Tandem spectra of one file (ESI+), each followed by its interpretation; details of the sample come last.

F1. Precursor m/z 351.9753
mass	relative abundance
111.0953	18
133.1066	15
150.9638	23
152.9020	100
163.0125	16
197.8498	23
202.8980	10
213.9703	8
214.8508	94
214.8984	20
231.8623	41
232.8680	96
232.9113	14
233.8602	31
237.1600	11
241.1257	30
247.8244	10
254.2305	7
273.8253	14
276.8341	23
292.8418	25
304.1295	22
Likely inorganic or metal-containing ion. Eluted at 837 s.

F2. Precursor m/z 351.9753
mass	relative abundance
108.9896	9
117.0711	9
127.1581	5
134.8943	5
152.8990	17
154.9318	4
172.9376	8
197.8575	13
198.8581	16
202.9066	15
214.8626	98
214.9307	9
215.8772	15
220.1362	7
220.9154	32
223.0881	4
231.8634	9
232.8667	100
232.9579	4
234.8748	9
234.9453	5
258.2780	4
Likely inorganic or metal-containing ion. Eluted at 849 s.

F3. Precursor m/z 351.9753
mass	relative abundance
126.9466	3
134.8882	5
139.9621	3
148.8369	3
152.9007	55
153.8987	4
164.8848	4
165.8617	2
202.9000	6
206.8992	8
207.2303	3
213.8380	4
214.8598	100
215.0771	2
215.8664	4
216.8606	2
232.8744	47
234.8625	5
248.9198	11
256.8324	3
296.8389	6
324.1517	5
Likely inorganic or metal-containing ion. Eluted at 865 s.

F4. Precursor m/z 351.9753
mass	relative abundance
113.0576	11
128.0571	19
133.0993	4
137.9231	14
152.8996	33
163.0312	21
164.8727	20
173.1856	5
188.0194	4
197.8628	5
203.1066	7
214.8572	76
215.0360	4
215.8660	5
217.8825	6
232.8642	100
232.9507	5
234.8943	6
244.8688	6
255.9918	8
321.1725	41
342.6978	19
Likely inorganic or metal-containing ion. A better scan would help confirm this. Eluted at 882 s.

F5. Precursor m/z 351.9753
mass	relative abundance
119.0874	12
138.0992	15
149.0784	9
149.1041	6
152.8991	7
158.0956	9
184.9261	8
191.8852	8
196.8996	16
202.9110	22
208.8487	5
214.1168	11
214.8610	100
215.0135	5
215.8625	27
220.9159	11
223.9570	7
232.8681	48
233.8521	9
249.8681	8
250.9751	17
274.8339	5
Likely inorganic or metal-containing ion. Eluted at 898 s.

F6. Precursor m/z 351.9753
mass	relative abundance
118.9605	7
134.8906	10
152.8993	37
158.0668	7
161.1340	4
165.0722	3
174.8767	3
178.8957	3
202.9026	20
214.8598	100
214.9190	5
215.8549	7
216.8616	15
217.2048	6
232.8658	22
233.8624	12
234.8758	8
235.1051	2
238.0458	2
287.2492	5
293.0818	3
Likely inorganic or metal-containing ion. Eluted at 925 s.

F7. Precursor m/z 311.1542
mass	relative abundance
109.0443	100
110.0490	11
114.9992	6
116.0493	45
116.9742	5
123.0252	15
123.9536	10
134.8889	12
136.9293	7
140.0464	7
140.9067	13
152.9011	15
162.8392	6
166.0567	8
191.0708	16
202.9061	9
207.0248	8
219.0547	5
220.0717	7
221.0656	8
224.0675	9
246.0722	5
Assigned ions: 116.0493 C8H6N+, 109.0443 C7H6F+. Tentatively N-desmethyl-citalopram, CNCCCC1(c2ccc(F)cc2)OCc2cc(C#N)ccc21 (C19H19FN2O, [M+H]+). Class: Benzene and substituted derivatives. Eluted at 973 s.
Chance of each structure for C19H19FN2O [M+H]+: N-desmethyl-citalopram, CNCCCC1(c2ccc(F)cc2)OCc2cc(C#N)ccc21 (0.62); [C-]#[N+]c1ccc2c(c1)COC2(CCCNC)c1ccc(F)cc1 (0.06); N#Cc1ccc2c(c1)COC2(CCCCN)c1ccc(F)cc1 (in silico) (0.04); something else (0.28)

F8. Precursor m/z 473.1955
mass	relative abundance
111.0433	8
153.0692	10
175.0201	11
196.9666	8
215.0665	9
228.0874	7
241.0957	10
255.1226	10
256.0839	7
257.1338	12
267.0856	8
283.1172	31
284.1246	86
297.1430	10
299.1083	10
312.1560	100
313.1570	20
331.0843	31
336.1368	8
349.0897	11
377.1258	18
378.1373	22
Main product ions: 378.1373 C20H20N5OS+, 336.1368 C16H22N3O3S+, 255.1226 C6H19N6O3S+. Tentative composition C22H29N6O4S+. Eluted at 1112 s.

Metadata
Organism or sample type: Homo sapiens
Acquired on: 6530 QTOF
Sample metadata: time: 0 h
Title: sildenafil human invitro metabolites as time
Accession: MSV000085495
